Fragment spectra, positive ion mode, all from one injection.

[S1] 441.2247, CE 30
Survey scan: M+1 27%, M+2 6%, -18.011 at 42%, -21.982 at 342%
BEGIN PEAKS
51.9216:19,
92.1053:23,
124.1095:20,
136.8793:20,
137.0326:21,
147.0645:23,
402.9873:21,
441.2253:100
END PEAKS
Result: The ion is C24H34NaO6+. This ion alone may not settle the call. Much of the strong signal is not assigned to this ion. Eluted at 231 s.

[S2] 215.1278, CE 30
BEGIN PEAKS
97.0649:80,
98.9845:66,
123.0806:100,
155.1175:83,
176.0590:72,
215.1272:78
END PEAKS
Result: Ion formula probably C11H19O4+. This scan alone may not settle the call. The spectrum may be mixed. Eluted at 235 s.

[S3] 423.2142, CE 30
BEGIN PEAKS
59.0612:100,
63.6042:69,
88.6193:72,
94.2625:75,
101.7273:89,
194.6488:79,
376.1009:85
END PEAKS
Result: The ion is C24H32NaO5+. This ion alone may not settle the call. Much of the strong signal is not assigned to this ion. The spectrum may be mixed. Eluted at 231 s.

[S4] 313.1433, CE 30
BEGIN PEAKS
51.0766:9,
59.0576:10,
75.9969:10,
83.0864:14 [C6H11+],
84.9461:11,
91.0549:100 [C7H7+],
92.1024:15,
109.1017:16 [C8H13+],
149.0234:31 [C8H5O3+],
232.1546:13,
239.1755:13,
254.9380:13,
271.2263:16
END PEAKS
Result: Likely Benzyl butyl phthalate, CCCCOC(=O)c1ccccc1C(=O)OCc1ccccc1 or a close isomer (C19H20O4, [M+H]+). Class: Benzene and substituted derivatives. The spectrum may be mixed. Eluted at 247 s.
Possible structures for C19H20O4 [M+H]+ (probability): Benzyl butyl phthalate, CCCCOC(=O)c1ccccc1C(=O)OCc1ccccc1, p=0.47; something else, p=0.53

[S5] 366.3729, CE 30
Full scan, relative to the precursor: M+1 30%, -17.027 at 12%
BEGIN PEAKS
75.8769:30,
111.0520:33,
217.7497:34,
284.2953:100 [C18H38NO+ (C6H10 lost)],
366.3726:36 [C24H48NO+ precursor]
END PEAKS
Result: Ion formula probably C24H48NO+. Eluted at 246 s.
Possible structures for C24H47NO [M+H]+ (probability): N-cyclohexyloctadecanamide, CCCCCCCCCCCCCCCCCC(=O)NC1CCCCC1, p=0.21; something else, p=0.79

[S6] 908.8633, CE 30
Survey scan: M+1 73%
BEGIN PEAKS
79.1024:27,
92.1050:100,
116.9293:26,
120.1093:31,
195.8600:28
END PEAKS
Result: The ion is C57H114NO6+. Much of the strong signal is not assigned to this ion. Eluted at 229 s.

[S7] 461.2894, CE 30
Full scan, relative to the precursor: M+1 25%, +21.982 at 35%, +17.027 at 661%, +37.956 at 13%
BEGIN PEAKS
59.0613:30,
75.0447:10 [C3H7O2+],
84.9121:9,
92.1036:34,
122.1519:10,
135.0805:88 [C9H11O+],
158.0522:9,
209.1172:100 [C12H17O3+],
245.8755:12,
251.1636:24,
325.0314:11
END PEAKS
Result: Ion formula probably C27H41O6+. This ion alone may not settle the call. Eluted at 237 s.

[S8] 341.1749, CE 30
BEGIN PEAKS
52.0802:9,
92.1002:28,
92.1061:21,
95.9946:10,
109.1018:16 [C8H13+],
120.9354:11,
131.0475:10,
135.0803:23 [C9H11O+],
146.1524:13,
166.9268:12,
173.0958:100 [C12H13O+],
299.0619:28
END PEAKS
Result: [M+H]+ of C21H24O4; best candidate, uncertain: Bisphenol A diglycidyl ether, CC(C)(c1ccc(OCC2CO2)cc1)c1ccc(OCC2CO2)cc1. This scan alone may not settle the call. The spectrum may be mixed. Eluted at 229 s.
Possible structures (probability): Bisphenol A diglycidyl ether, CC(C)(c1ccc(OCC2CO2)cc1)c1ccc(OCC2CO2)cc1 as [M+H]+, p=0.64; C#CCOc1ccc(C(C)(C)c2ccc(OCC(O)CO)cc2)cc1 as [M+H]+, p=0.04; Bisphenol A (2,3-dihydroxypropyl) glycidyl ether, CC(C)(c1ccc(OCC(O)CO)cc1)c1ccc(OCC2CO2)cc1 as [M+H-H2O]+, p=0.03; something else, p=0.29

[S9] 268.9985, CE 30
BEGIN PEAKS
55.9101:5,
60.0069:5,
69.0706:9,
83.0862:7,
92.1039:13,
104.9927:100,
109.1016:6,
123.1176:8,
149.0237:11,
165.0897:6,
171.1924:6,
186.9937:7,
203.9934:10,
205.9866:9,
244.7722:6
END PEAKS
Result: Reads as salt cluster ion (C6H9O6Na4+). This scan alone may not settle the call. The spectrum may be mixed. Eluted at 231 s.

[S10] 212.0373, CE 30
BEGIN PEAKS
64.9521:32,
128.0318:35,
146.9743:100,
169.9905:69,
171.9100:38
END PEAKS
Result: Reads as inorganic or metal-containing ion. The spectrum may be mixed. Eluted at 241 s.

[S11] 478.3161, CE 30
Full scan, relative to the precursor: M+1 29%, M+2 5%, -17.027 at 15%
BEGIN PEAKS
75.0447:4 [C3H7O2+],
88.1126:30,
117.0550:5 [C5H9O3+],
117.0909:4 [C6H13O2+],
135.0804:39 [C9H11O+],
209.1171:100 [C12H17O3+],
251.1637:25
END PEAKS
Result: Ion formula probably C27H44NO6+. Class: Benzene and substituted derivatives. Eluted at 239 s.

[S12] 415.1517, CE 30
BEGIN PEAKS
53.5549:14,
59.0612:35,
60.1286:16,
73.4447:15,
119.0861:100 [C9H11+],
161.7407:18
END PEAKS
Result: Likely Bisphenol A bis(2,3-dihydroxypropyl) ether, CC(C)(c1ccc(OCC(O)CO)cc1)c1ccc(OCC(O)CO)cc1 (C21H28O6, [M+K]+). Class: Benzene and substituted derivatives. This ion alone may not settle the call. The spectrum may be mixed. Eluted at 236 s.

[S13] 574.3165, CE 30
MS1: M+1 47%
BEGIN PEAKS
61.9948:26,
81.9802:27,
91.0547:52 [C7H7+],
135.0804:87 [C9H11O+],
138.1744:29,
209.1176:100 [C12H17O3+],
225.1278:53 [C16H17O+],
298.1135:31,
299.1644:64 [C19H23O3+],
495.5010:31,
566.9861:35
END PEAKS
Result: [M+NH4]+ of C35H40O6; best candidate, uncertain: CC(C)(c1ccc(OCC(O)COCc2ccccc2)cc1)c1ccc(OCC(O)COCc2ccccc2)cc1. Class: Benzene and substituted derivatives. Eluted at 242 s.
Possible structures for C35H40O6 [M+NH4]+ (probability): CC(C)(c1ccc(OCC(O)COCc2ccccc2)cc1)c1ccc(OCC(O)COCc2ccccc2)cc1, p=0.68; something else, p=0.32

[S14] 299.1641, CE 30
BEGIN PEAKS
91.0548:20 [C7H7+],
92.1007:15,
92.1055:24,
100.1138:10,
162.8493:12,
225.1273:100 [C16H17O+ (C3H6O2 lost)],
269.1396:12
END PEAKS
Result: Ion formula probably C19H23O3+. The spectrum may be mixed. Eluted at 229 s.

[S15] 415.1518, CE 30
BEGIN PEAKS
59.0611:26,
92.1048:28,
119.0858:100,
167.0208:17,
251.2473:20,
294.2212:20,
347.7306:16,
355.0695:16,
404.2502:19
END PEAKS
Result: The ion is C21H28KO6+. This ion alone may not settle the call. Much of the strong signal is not assigned to this ion. The spectrum may be mixed. Eluted at 246 s.

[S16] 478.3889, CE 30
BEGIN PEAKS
75.0448:4 [C3H7O2+],
88.1126:31 [C5H14N+],
117.0550:5 [C5H9O3+],
117.0911:4 [C6H13O2+],
135.0804:44 [C9H11O+],
209.1170:100 [C12H17O3+],
251.1637:24
END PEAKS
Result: Ion formula probably C29H52NO4+. The spectrum may be mixed. Eluted at 239 s.

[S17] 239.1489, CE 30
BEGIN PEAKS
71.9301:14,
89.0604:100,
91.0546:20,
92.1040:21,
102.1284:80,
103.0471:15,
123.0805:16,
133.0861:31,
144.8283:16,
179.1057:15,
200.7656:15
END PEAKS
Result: [M+H]+ of C10H22O6; best candidate, uncertain: pentaethylene glycol, OCCOCCOCCOCCOCCO. The spectrum may be mixed. Eluted at 234 s.

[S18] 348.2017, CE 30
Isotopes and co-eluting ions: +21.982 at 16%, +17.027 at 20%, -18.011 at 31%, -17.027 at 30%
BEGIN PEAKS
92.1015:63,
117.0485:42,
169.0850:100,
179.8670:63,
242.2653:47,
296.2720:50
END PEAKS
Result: Ion formula probably C16H30NO7+. This scan alone may not settle the call. Much of the strong signal is not assigned to this ion. Eluted at 232 s.

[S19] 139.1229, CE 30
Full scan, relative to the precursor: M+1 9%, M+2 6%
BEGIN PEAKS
53.0521:1,
55.0551:1 [C4H7+ (C4H8N2 lost)],
68.9677:1,
69.0707:1 [C5H9+ (C3H6N2 lost)],
79.0548:2 [C6H7+ (C2H8N2 lost)],
83.0609:2 [C4H7N2+ (C4H8 lost)],
93.0705:3 [C7H9+ (CH6N2 lost)],
95.0860:2 [C7H11+ (CH4N2 lost)],
96.0687:1,
97.0652:5,
97.0759:1 [C5H9N2+ (C3H6 lost)],
110.0841:3,
111.0808:2,
121.0286:2,
121.1012:5,
139.1228:100 [C8H15N2+ precursor]
END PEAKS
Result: C8H15N2+; most likely C8H14N2 as [M+H]+. No structure assigned. Eluted at 241 s.

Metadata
Organism or sample type: Homo sapiens
Acquired on: Thermo Q Exactive Orbitrap
Study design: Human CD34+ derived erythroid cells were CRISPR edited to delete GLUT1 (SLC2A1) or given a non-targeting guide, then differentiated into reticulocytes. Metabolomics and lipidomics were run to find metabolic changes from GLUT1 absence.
Sample: method: lipidomics, positive mode; material: cultured CD34+-derived reticulocytes; extract: MeOH:MeCN:H2O (5:3:2)
Title: Complete absence of GLUT1 does not impair human terminal erythroid differentiation
Accession: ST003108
